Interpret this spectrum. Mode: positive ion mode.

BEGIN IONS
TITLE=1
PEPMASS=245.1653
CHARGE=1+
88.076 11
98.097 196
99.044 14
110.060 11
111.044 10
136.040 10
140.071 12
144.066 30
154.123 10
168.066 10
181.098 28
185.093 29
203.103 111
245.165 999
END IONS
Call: Low-mass fragments fit 110.060 C6H8NO+, 98.097 C6H12N+, 88.076 C4H10NO+. Formula: undetermined. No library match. Observed at 1.3 min.

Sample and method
Source given for the study: environmental samples
MS platform: Q Exactive
Preparation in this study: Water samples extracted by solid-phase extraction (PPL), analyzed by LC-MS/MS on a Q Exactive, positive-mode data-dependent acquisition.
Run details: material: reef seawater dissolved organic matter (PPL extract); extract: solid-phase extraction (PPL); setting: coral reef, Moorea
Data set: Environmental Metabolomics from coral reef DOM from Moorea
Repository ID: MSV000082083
